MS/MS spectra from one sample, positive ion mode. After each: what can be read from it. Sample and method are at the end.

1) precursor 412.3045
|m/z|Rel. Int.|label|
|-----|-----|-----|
|67.0546|4|C5H7+|
|81.0700|12|C6H9+|
|93.0699|9|C7H9+|
|95.0855|18|C7H11+|
|105.0699|10|C8H9+|
|107.0855|15|C8H11+|
|109.1011|10|C8H13+|
|118.0862|100|C5H12NO2+|
|119.0845|9||
|121.1011|11||
|131.0855|5|C10H11+|
|133.1011|8||
|135.1165|6|C10H15+|
|145.1013|8|C11H13+|
|147.1168|12|C11H15+|
|149.1327|7|C11H17+|
|157.1013|6|C12H13+|
|159.1167|9|C12H15+|
|161.1325|11|C12H17+|
|163.1484|5|C12H19+|
|165.1272|6|C11H17O+|
|171.1165|4|C13H15+|
|173.1322|8|C13H17+|
|175.1479|7|C13H19+|
|179.1431|4|C12H19O+|
|187.1479|7|C14H19+|
|189.1635|5|C14H21+|
|191.1431|7|C13H19O+|
|199.1481|4|C15H19+|
|201.1634|6|C15H21+|
|213.1638|5|C16H21+|
|245.1900|12||
|271.2056|4||
|393.3157|5||
|395.2901|4||
|412.3043|14|C23H42NO5+ precursor|
Ion formula probably C23H42NO5+. RT 4.0 min.

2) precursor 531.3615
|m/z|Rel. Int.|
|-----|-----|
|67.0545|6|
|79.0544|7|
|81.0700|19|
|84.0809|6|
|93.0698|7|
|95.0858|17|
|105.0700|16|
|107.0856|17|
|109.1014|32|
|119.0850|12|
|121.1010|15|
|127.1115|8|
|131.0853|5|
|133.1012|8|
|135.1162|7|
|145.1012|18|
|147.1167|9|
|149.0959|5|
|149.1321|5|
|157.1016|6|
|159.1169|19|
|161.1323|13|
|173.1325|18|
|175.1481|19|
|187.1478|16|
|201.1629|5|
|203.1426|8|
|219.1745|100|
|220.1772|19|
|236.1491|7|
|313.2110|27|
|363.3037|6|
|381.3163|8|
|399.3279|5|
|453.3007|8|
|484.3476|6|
By mass alone: 173.1325 C13H17+, 161.1323 C12H17+, 159.1169 C12H15+, 157.1016 C12H13+, 149.1321 C11H17+, 147.1167 C11H15+, 145.1012 C11H13+, 135.1162 C10H15+, 131.0853 C10H11+, 119.0850 C9H11+, 109.1014 C8H13+, 107.0856 C8H11+, 105.0700 C8H9+, 95.0858 C7H11+, 93.0698 C7H9+, 84.0809 C5H10N+, 81.0700 C6H9+, 79.0544 C6H7+, 67.0545 C5H7+. Tentative formulas, best first: C27H51N2O8+ (score 0.11, explains 97%). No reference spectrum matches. RT 4.0 min.

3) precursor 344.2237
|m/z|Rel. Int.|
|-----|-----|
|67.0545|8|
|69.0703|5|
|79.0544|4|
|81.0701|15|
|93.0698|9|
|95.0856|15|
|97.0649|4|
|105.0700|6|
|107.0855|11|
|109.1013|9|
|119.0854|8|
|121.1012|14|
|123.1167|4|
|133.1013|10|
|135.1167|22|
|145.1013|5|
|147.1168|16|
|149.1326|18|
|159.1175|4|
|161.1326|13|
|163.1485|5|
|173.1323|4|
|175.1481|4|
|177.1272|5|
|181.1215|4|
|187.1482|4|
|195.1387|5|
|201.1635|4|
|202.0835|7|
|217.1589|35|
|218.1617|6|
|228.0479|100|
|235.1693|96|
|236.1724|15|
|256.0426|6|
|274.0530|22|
By mass alone: 161.1326 C12H17+, 149.1326 C11H17+, 147.1168 C11H15+, 135.1167 C10H15+, 119.0854 C9H11+, 109.1013 C8H13+, 107.0855 C8H11+, 105.0700 C8H9+, 95.0856 C7H11+, 93.0698 C7H9+, 81.0701 C6H9+, 69.0703 C5H9+, 67.0545 C5H7+. Formula: undetermined. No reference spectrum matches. RT 4.0 min.

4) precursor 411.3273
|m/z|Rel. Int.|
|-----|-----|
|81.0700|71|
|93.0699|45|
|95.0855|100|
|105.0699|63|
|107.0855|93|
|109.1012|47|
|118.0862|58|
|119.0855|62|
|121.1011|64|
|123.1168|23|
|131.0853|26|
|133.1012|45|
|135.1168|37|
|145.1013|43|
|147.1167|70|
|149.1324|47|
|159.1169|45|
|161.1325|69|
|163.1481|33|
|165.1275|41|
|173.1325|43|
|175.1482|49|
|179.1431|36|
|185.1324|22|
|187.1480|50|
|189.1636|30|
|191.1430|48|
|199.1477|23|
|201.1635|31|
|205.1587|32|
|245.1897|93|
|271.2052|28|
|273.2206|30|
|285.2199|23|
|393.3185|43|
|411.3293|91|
Neutral losses: H2O to 393.3185. By mass alone: 173.1325 C13H17+, 163.1481 C12H19+, 161.1325 C12H17+, 159.1169 C12H15+, 149.1324 C11H17+, 147.1167 C11H15+, 145.1013 C11H13+, 135.1168 C10H15+, 131.0853 C10H11+, 123.1168 C9H15+, 119.0855 C9H11+, 118.0862 C5H12NO2+, 109.1012 C8H13+, 107.0855 C8H11+, 105.0699 C8H9+, 95.0855 C7H11+, 93.0699 C7H9+, 81.0700 C6H9+. Formula: undetermined. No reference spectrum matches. RT 4.0 min.

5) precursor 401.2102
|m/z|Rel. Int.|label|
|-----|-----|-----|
|57.0704|5|C4H9+|
|67.0545|4||
|69.0701|3||
|70.0289|4|C3H4NO+|
|71.0858|6|C5H11+|
|76.0217|9|C2H6NS+|
|81.0700|8|C6H9+|
|85.1013|4||
|95.0855|8|C7H11+|
|99.0261|3||
|116.0165|7|C4H6NOS+|
|130.0498|4||
|137.1325|3||
|139.0210|9|C7H7OS+|
|144.0112|4|C5H6NO2S+|
|145.0607|16|C5H9N2O3+|
|154.0321|9|C7H8NOS+|
|155.1430|16|C10H19O+|
|162.0219|18|C5H8NO3S+|
|179.0484|19||
|222.1853|95|C14H24NO+|
|223.1690|10|C14H23O2+|
|223.1889|13||
|239.1466|9|C14H23OS+|
|240.1958|5|C14H26NO2+|
|246.1854|4|C16H24NO+|
|262.1801|13|C16H24NO2+|
|280.1724|54|C16H26NOS+|
|281.1754|10||
|299.0299|5||
|308.1671|100|C17H26NO2S+ loss of C2H7NO3|
|309.1702|22||
|315.1721|4||
|365.1895|4|C19H29N2O3S+ loss of 2 H2O|
|383.1994|4||
|401.2124|7|C19H33N2O5S+ precursor|
Likely formula C19H32N2O5S ([M+H]+, ion C19H33N2O5S+). RT 4.1 min.

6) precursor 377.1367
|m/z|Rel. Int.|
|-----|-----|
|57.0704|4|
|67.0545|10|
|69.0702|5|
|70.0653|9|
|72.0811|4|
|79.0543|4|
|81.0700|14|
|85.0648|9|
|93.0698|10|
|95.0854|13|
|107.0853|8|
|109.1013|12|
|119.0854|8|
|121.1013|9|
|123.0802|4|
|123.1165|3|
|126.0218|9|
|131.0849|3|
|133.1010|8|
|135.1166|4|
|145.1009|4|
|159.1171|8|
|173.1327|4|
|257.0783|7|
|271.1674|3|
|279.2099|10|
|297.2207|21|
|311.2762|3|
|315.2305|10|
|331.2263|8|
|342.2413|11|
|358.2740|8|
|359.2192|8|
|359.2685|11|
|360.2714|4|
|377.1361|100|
By mass alone: 173.1327 C13H17+, 159.1171 C12H15+, 145.1009 C11H13+, 135.1166 C10H15+, 131.0849 C10H11+, 123.1165 C9H15+, 119.0854 C9H11+, 109.1013 C8H13+, 107.0853 C8H11+, 95.0854 C7H11+, 93.0698 C7H9+, 81.0700 C6H9+, 79.0543 C6H7+, 72.0811 C4H10N+, 70.0653 C4H8N+, 69.0702 C5H9+, 67.0545 C5H7+, 57.0704 C4H9+. Possible markers: 70.0653 (proline immonium). Formula: undetermined. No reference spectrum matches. RT 4.1 min.

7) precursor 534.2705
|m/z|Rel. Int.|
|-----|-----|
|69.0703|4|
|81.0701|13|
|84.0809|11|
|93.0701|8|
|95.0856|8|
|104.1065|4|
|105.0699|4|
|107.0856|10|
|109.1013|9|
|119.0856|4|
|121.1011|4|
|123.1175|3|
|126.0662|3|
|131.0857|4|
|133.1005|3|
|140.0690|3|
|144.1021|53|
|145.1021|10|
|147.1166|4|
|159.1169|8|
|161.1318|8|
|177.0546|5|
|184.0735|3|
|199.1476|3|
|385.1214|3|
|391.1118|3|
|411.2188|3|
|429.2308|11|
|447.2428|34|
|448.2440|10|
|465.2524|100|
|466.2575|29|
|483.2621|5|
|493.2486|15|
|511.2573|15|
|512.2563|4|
By mass alone: 161.1318 C12H17+, 159.1169 C12H15+, 145.1021 C11H13+, 109.1013 C8H13+, 107.0856 C8H11+, 95.0856 C7H11+, 93.0701 C7H9+, 84.0809 C5H10N+, 81.0701 C6H9+. Formula: undetermined. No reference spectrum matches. RT 4.1 min.

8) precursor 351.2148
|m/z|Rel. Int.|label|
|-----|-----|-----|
|67.0547|2|C5H7+|
|81.0701|3|C6H9+|
|84.0808|1||
|93.0700|1|C7H9+|
|95.0488|1|C6H7O+|
|95.0856|7|C7H11+|
|105.0697|1|C8H9+|
|107.0856|5|C8H11+|
|109.1012|3|C8H13+|
|119.0858|2|C9H11+|
|121.1012|5||
|123.0804|1|C8H11O+|
|123.1164|2|C9H15+|
|126.0218|5||
|131.0853|2|C10H11+|
|133.1012|2||
|135.0805|2|C9H11O+|
|135.1164|2|C10H15+|
|145.1003|2|C11H13+|
|151.1128|2||
|161.1328|2|C12H17+|
|163.1113|2|C11H15O+|
|165.0919|2|C10H13O2+|
|205.1220|2|C13H17O2+|
|221.1533|2|C14H21O2+|
|241.1941|6|C18H25+|
|269.1899|2|C19H25O+ loss of CH6O4|
|271.1703|1|C18H23O2+ loss of C2H8O3|
|287.2000|13|C19H27O2+ loss of CH2O2 + H2O|
|288.2016|2||
|297.1811|1||
|298.2234|1||
|315.1953|2|C20H27O3+ loss of 2 H2O|
|333.2033|17||
|334.2069|6||
|351.2144|100|C20H31O5+ precursor|
The ion is C20H31O5+. RT 4.1 min.

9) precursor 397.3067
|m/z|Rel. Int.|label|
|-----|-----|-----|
|69.0701|19|C5H9+|
|70.0655|100|C4H8N+|
|79.0544|13|C6H7+|
|81.0699|23|C6H9+|
|87.0918|49|C4H11N2+|
|88.0756|15|C4H10NO+|
|91.0542|10|C7H7+|
|93.0699|12|C7H9+|
|95.0857|27|C7H11+|
|105.0699|15|C8H9+|
|107.0856|11|C8H11+|
|109.1013|21|C8H13+|
|119.0854|16|C9H11+|
|121.1010|15||
|127.1118|10|C8H15O+|
|131.0858|18|C10H11+|
|133.1012|14||
|135.1168|11|C10H15+|
|145.1014|11|C11H13+|
|147.1168|17|C11H15+|
|151.0757|10|C9H11O2+|
|157.1013|12|C12H13+|
|159.1168|30|C12H15+|
|161.1322|19|C12H17+|
|171.1172|10|C13H15+|
|173.1326|15|C13H17+|
|221.0811|28||
|239.0916|43||
|240.0947|10||
|313.1637|11||
|332.2573|20|C21H34NO2+ loss of CH7NO2|
|361.2829|32|C22H37N2O2+ loss of 2 H2O|
|362.2741|12||
|379.2955|58|C22H39N2O3+ loss of H2O|
|380.2980|14||
|397.3066|82|C22H41N2O4+ precursor|
Ion formula probably C22H41N2O4+. RT 4.1 min.

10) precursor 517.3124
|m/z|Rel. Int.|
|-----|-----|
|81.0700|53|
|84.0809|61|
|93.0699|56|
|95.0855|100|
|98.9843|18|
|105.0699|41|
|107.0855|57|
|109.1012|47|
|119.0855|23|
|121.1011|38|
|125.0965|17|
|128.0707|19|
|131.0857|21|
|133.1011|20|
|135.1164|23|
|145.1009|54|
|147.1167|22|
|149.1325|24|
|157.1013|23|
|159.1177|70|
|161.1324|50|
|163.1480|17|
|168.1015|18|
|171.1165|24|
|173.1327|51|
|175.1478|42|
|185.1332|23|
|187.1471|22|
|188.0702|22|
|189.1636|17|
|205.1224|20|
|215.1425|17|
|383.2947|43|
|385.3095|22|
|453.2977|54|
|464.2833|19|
Neutral losses: CH2O2 + H2O to 453.2977. By mass alone: 173.1327 C13H17+, 171.1165 C13H15+, 163.1480 C12H19+, 161.1324 C12H17+, 159.1177 C12H15+, 157.1013 C12H13+, 149.1325 C11H17+, 147.1167 C11H15+, 145.1009 C11H13+, 135.1164 C10H15+, 131.0857 C10H11+, 125.0965 C8H13O+, 119.0855 C9H11+, 109.1012 C8H13+, 107.0855 C8H11+, 105.0699 C8H9+, 95.0855 C7H11+, 93.0699 C7H9+, 84.0809 C5H10N+, 81.0700 C6H9+. Possible markers: 84.0809 (lysine or pipecolate immonium). Tentative formulas, best first: C25H45N2O9+ (score 0.13, explains 95%). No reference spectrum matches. RT 4.1 min.

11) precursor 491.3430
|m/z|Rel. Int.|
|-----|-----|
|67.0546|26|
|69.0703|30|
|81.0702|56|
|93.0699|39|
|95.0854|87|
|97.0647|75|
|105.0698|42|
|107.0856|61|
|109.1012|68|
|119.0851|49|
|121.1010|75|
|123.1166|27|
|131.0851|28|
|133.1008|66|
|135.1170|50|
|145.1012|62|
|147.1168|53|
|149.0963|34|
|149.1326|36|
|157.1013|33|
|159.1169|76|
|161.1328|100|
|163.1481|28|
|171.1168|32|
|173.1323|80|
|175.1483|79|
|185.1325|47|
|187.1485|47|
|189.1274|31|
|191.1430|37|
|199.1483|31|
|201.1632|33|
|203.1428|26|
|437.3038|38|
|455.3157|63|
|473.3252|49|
By mass alone: 173.1323 C13H17+, 171.1168 C13H15+, 163.1481 C12H19+, 161.1328 C12H17+, 159.1169 C12H15+, 157.1013 C12H13+, 149.1326 C11H17+, 147.1168 C11H15+, 145.1012 C11H13+, 135.1170 C10H15+, 131.0851 C10H11+, 123.1166 C9H15+, 119.0851 C9H11+, 109.1012 C8H13+, 107.0856 C8H11+, 105.0698 C8H9+, 95.0854 C7H11+, 93.0699 C7H9+, 81.0702 C6H9+, 69.0703 C5H9+, 67.0546 C5H7+. Formula: undetermined. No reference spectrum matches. RT 4.1 min.

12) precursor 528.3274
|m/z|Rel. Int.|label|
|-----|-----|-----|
|67.0546|30|C5H7+|
|70.0656|27|C4H8N+|
|81.0700|53|C6H9+|
|83.0857|20|C6H11+|
|86.0966|17|C5H12N+|
|95.0855|55|C7H11+|
|105.0697|27|C8H9+|
|107.0858|52|C8H11+|
|109.1011|58|C8H13+|
|119.0855|24|C9H11+|
|121.1013|29||
|133.1015|33||
|135.1167|56|C10H15+|
|137.0597|17|C8H9O2+|
|145.1012|61|C11H13+|
|147.1164|29|C11H15+|
|149.0964|20|C10H13O+|
|149.1326|18|C11H17+|
|157.1008|29|C12H13+|
|159.1168|77|C12H15+|
|161.1326|64|C12H17+|
|171.1174|17|C13H15+|
|173.1327|25|C13H17+|
|177.0551|21|C10H9O3+|
|187.1480|52|C14H19+|
|188.1511|16||
|199.1485|30|C15H19+|
|201.1631|25|C15H21+|
|231.1392|19|C15H19O2+|
|252.0500|16|C11H10NO6+|
|423.2880|21|C28H39O3+|
|425.3110|29||
|469.2934|32|C29H41O5+ loss of C2H5NO|
|482.3275|100|C30H44NO4+ loss of CH2O2|
|510.3259|16||
|511.3334|23||
Likely formula C31H45NO6 ([M+H]+, ion C31H46NO6+). RT 4.1 min.

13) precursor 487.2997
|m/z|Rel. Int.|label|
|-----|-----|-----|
|81.0700|52|C6H9+|
|93.0700|41|C7H9+|
|95.0856|63|C7H11+|
|105.0698|38|C8H9+|
|107.0855|66|C8H11+|
|109.1011|45|C8H13+|
|119.0856|84|C9H11+|
|121.1012|58||
|131.0855|36|C10H11+|
|133.1013|67||
|135.1168|43|C10H15+|
|145.1012|73|C11H13+|
|147.1170|58|C11H15+|
|149.1325|29|C11H17+|
|157.1010|54|C12H13+|
|159.1171|100|C12H15+|
|161.1326|98|C12H17+|
|163.1482|27|C12H19+|
|171.1170|57|C13H15+|
|173.1324|98|C13H17+|
|175.1482|30|C13H19+|
|185.1324|62|C14H17+|
|187.1484|85|C14H19+|
|189.1639|29|C14H21+|
|199.1479|61|C15H19+|
|201.1632|37|C15H21+|
|217.1587|29|C15H21O+|
|219.1378|26|C14H19O2+|
|231.1374|28|C15H19O2+|
|233.1535|31|C15H21O2+|
|245.1540|31|C16H21O2+|
|355.2626|62||
|373.2736|67||
|423.2890|31|C26H40NaO3+ loss of CH2O2 + H2O|
|469.2913|31|C27H42NaO5+ loss of H2O|
|487.2956|39||
Ion formula probably C27H44NaO6+. Another ion of the same compound would help confirm this. RT 4.1 min.

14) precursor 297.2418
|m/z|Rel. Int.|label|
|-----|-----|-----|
|55.0548|7|C4H7+|
|67.0546|49|C5H7+|
|69.0702|17|C5H9+|
|71.0495|8|C4H7O+|
|79.0544|8|C6H7+|
|81.0701|81|C6H9+|
|82.0734|6||
|83.0857|18|C6H11+|
|85.0650|8|C5H9O+|
|85.1013|10|C6H13+|
|91.0543|7|C7H7+|
|93.0699|19|C7H9+|
|95.0855|100|C7H11+|
|96.0889|8||
|97.0648|6|C6H9O+|
|97.1012|13|C7H13+|
|105.0699|7|C8H9+|
|107.0855|20|C8H11+|
|109.1012|49|C8H13+|
|113.0959|14|C7H13O+|
|119.0854|12|C9H11+|
|121.1012|26||
|123.1169|24|C9H15+|
|133.0649|12|C9H9O+|
|133.1011|16||
|135.1168|20|C10H15+|
|137.1324|10|C10H17+|
|145.1011|8|C11H13+|
|147.1166|17|C11H15+|
|149.1327|14|C11H17+|
|161.1327|17|C12H17+|
|195.1378|7|C12H19O2+|
|232.9283|11||
|243.2112|6|C18H27+ loss of 3 H2O|
|261.2209|13|C18H29O+ loss of 2 H2O|
|279.2319|19|C18H31O2+ loss of H2O|
A weak lead: FA 18:1;O2, C18H34O4, [M+H-H2O]+. RT 4.2 min.

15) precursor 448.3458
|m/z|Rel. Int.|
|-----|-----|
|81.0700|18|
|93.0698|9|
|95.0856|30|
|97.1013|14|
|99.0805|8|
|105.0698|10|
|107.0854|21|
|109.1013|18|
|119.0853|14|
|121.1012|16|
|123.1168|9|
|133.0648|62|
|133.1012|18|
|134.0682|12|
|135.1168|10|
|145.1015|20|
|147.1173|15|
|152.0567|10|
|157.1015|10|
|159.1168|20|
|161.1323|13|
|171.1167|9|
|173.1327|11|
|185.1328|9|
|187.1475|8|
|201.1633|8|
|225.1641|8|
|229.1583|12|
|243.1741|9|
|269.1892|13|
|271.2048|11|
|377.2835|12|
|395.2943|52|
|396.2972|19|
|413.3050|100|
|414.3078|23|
By mass alone: 173.1327 C13H17+, 171.1167 C13H15+, 161.1323 C12H17+, 159.1168 C12H15+, 157.1015 C12H13+, 147.1173 C11H15+, 145.1015 C11H13+, 135.1168 C10H15+, 123.1168 C9H15+, 119.0853 C9H11+, 109.1013 C8H13+, 107.0854 C8H11+, 105.0698 C8H9+, 97.1013 C7H13+, 95.0856 C7H11+, 93.0698 C7H9+, 81.0700 C6H9+. Formula: undetermined. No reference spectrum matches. RT 4.2 min.

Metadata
Organism or sample type: Mus musculus
MS platform: Q Exactive
Preparation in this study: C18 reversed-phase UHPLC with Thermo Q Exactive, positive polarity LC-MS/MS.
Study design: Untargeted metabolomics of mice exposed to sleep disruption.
Treatment: sleep disruption (group not specified)
Strain: C57BL/6N
Method: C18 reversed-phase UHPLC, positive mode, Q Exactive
Study: ONR MouseStudy
Keywords: Sleep disruption
